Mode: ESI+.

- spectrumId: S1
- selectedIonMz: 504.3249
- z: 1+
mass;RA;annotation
488.1712;26;
487.2975;179;C29H44O4P+
431.2359;728;C25H36O4P+
375.1727;999;C21H28O4P+
330.9917;26;
319.1101;70;C17H20O4P+
298.9839;34;
291.9944;27;
277.2167;39;
223.9565;26;
192.0432;27;
169.0857;52;
125.0581;31;
123.0802;68;C8H11O+
115.0752;43;
113.0594;70;
111.0808;35;
111.0441;47;
107.0862;49;C8H11+
101.0594;54;
99.0783;30;
99.0440;78;
97.0649;110;C6H9O+
95.0856;33;
93.0700;28;
ID: Ion formula probably C29H47NO4P+. It comes off at 376 s.
Structure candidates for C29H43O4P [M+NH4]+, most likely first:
- CC(C)(C)c1cc2c(c(C(C)(C)C)c1)OP(=O)(O)Oc1c(cc(C(C)(C)C)cc1C(C)(C)C)C2 47%
- something else 53%

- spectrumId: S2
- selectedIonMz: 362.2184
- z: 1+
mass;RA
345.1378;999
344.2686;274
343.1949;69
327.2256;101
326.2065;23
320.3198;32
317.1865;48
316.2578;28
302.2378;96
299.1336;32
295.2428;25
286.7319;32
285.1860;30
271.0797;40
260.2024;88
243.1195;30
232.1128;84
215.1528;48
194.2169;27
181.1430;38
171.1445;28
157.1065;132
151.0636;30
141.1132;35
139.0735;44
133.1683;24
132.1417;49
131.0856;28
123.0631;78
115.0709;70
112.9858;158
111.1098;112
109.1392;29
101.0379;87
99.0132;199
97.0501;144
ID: Ion formula probably C17H32NO7+. This scan alone may not settle the call. It comes off at 380 s.

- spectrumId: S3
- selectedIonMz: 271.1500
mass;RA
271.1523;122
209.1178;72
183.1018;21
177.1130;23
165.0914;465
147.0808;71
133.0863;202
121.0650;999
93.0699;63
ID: Small ions: 133.0863 C6H13O3+, 93.0699 C7H9+. No confident formula. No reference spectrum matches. It comes off at 382 s.

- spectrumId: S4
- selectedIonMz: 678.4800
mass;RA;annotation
678.4869;37;precursor
661.4534;63;C35H65O11+
535.3127;31;
335.2593;90;C21H35O3+
317.2491;35;
291.2326;779;C19H31O2+
289.2535;34;
273.2220;82;C19H29O+
247.2064;401;C17H27O+
235.1340;31;
221.1395;52;C10H21O5+
211.1329;35;
209.1177;91;C12H17O3+
193.1228;46;C12H17O2+
191.1071;61;C12H15O2+
177.1126;297;C8H17O4+
175.0970;66;C8H15O4+
167.1071;30;
165.0914;196;C10H13O2+
163.1122;31;
149.0964;52;C10H13O+
147.0808;91;C10H11O+
133.0863;999;C6H13O3+
131.0706;92;C6H11O3+
121.0650;120;C8H9O+
ID: [M+NH4]+ of C35H64O11; a weak lead is CCCCCCCCCc1ccc(OCCOCCOCCOCCOCCOCCOCCOCCOCCOCCO)cc1 or something close to it. It comes off at 387 s.
Structure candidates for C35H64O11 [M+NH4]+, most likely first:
- CCCCCCCCCc1ccc(OCCOCCOCCOCCOCCOCCOCCOCCOCCOCCO)cc1 34%
- CC(C)CC(C)CC(C)c1ccc(OCCOCCOCCOCCOCCOCCOCCOCCOCCOCCO)cc1 6%
- CCC(C)CCC(CC)c1ccc(OCCOCCOCCOCCOCCOCCOCCOCCOCCOCCO)cc1 6%
- CCCCCCC(C)(C)c1ccc(OCCOCCOCCOCCOCCOCCOCCOCCOCCOCCO)cc1 4%
- CC(C)CCCCCCc1ccc(OCCOCCOCCOCCOCCOCCOCCOCCOCCOCCO)cc1 3%
- something else 47%

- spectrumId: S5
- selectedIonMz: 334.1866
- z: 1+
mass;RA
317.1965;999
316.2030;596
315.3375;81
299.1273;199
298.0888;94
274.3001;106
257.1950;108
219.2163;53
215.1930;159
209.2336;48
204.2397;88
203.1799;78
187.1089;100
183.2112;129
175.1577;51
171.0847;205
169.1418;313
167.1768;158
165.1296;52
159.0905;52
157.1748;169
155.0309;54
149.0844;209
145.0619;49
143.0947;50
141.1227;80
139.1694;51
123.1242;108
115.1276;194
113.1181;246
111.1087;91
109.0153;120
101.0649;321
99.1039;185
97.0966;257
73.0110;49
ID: The ion is C15H28NO7+. This scan alone may not settle the call. Much of the strong signal is not assigned to this ion. It comes off at 389 s.

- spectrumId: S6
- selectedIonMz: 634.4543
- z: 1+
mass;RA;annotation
491.2870;22;
335.2599;47;C21H35O3+
317.2480;20;
291.2327;845;C19H31O2+
289.2532;31;
273.2221;82;C19H29O+
247.2065;569;C17H27O+
221.1402;37;
211.1338;27;
209.1179;107;C12H17O3+
193.1231;40;
191.1070;53;C12H15O2+
177.1127;230;C8H17O4+
175.0971;41;C8H15O4+
167.1069;29;
165.0915;274;C10H13O2+
163.1121;45;C11H15O+
149.0967;62;C10H13O+
147.0809;131;C10H11O+
135.0807;23;
133.0864;999;C6H13O3+
131.0706;70;C6H11O3+
121.0651;231;C8H9O+
ID: [M+NH4]+ of C33H60O10; best candidate, uncertain: Nonoxynol-9, CCCCCCCCCc1ccc(OCCOCCOCCOCCOCCOCCOCCOCCOCCO)cc1. Likely class: Phenol ethers. It comes off at 391 s.
Structure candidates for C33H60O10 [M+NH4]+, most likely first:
- Nonoxynol-9, CCCCCCCCCc1ccc(OCCOCCOCCOCCOCCOCCOCCOCCOCCO)cc1 52%
- CCC(C)CCC(CC)c1ccc(OCCOCCOCCOCCOCCOCCOCCOCCOCCO)cc1 7%
- CCC(C)CC(C)(CC)c1ccc(OCCOCCOCCOCCOCCOCCOCCOCCOCCO)cc1 6%
- CCCCCCC(C)(C)c1ccc(OCCOCCOCCOCCOCCOCCOCCOCCOCCO)cc1 5%
- something else 30%

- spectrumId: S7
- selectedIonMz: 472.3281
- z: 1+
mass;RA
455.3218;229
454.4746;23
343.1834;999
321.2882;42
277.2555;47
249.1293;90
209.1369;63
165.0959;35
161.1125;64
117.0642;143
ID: The ion is C25H46NO7+. This scan alone may not settle the call. Much of the strong signal is not assigned to this ion. It comes off at 392 s.

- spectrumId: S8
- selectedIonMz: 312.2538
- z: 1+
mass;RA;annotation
294.2530;31;
249.9727;22;
234.9100;26;
183.1019;999;C10H15O3+ from *c1ccc(OCCOCCO)cc1
165.0914;204;C10H13O2+
135.0564;26;
125.8904;27;
121.0649;331;C8H9O+
109.1015;61;C8H13+
101.0389;27;
95.0850;28;
95.0490;66;C6H7O+
93.0702;27;
ID: [M+NH4]+ of C18H30O3, probably NP-40, CC(C)(C)CC(C)(C)c1ccc(OCCOCCO)cc1. It comes off at 394 s.
Structure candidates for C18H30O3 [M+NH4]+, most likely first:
- NP-40, CC(C)(C)CC(C)(C)c1ccc(OCCOCCO)cc1 75%
- something else 25%

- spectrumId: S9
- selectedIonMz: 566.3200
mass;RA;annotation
566.3240;199;precursor
507.2498;999;C25H41NaO7P+
383.2570;272;
361.2749;169;C23H37O3+
146.9823;589;C2H5NaO4P+
104.1072;29;
ID: Likely the lipid LPC 20:4 (C28H50NO7P, [M+Na]+). It comes off at 395 s.

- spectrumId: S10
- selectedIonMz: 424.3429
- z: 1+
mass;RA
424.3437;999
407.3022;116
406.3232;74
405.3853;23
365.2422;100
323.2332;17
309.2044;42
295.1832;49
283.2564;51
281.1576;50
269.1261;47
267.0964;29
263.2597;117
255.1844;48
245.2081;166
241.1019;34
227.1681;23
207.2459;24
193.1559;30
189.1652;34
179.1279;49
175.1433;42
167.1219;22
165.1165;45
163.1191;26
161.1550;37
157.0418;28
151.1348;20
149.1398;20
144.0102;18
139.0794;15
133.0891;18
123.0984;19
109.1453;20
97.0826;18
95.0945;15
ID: Ion formula probably C25H46NO4+. This scan alone may not settle the call. It comes off at 398 s.

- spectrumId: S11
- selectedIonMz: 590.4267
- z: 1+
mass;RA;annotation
531.2498;999;
487.2240;28;
447.2617;36;
407.2566;37;
385.2741;31;
335.2608;39;
291.2327;523;C19H31O2+
289.2535;20;
273.2217;31;
247.2064;339;C17H27O+
221.1388;23;
211.1333;20;
209.1177;95;C12H17O3+
193.1225;23;
191.1070;32;
177.1125;138;
165.0915;223;C10H13O2+
163.1123;21;
149.0962;38;
147.0810;73;C10H11O+
146.9822;100;
135.0810;21;
133.0864;612;
131.0707;35;
123.0810;21;
121.0651;176;C8H9O+
104.1071;400;
ID: The ion is C31H60NO9+. It comes off at 400 s.

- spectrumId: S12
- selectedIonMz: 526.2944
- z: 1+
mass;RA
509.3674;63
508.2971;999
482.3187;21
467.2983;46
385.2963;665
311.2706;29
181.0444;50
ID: Ion formula probably C27H45NO7P+. This scan alone may not settle the call. It comes off at 402 s.

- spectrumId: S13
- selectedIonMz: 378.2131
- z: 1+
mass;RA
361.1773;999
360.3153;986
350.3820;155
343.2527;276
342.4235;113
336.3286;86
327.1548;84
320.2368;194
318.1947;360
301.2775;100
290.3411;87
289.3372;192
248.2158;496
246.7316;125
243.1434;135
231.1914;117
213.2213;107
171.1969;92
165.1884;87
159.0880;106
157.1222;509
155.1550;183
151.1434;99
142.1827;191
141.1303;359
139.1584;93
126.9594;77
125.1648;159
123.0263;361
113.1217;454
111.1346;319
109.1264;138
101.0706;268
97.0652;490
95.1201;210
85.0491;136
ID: Small ions: 155.1550 C9H19N2+, 101.0706 C4H9N2O+, 97.0652 C6H9O+. No confident formula. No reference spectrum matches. It comes off at 403 s.

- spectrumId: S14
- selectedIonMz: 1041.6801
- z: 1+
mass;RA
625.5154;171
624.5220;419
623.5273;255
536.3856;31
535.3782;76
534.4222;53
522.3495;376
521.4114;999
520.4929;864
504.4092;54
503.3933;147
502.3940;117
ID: Ion formula probably C52H101N2O14P2+. The selected precursor is its M+2 isotope peak. It comes off at 414 s.

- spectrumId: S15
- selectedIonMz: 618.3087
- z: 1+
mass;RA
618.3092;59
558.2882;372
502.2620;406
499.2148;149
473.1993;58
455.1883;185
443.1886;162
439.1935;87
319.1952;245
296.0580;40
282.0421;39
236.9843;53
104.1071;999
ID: Losses from the precursor: C2H4O2 to 558.2882. Small ions: 104.1071 C5H14NO+. No confident formula. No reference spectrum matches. It comes off at 416 s.

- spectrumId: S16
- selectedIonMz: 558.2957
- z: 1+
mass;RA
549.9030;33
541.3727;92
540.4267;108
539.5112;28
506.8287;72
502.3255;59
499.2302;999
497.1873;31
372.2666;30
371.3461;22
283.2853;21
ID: The ion is C26H50KNO7P+. Another ion of the same compound would help confirm this. Much of the strong signal is not assigned to this ion. It comes off at 417 s.

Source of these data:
MS platform: LTQ Velos ETD
Method: LC-MS/MS lipidomics positive mode
Run type: pooled QC
Study: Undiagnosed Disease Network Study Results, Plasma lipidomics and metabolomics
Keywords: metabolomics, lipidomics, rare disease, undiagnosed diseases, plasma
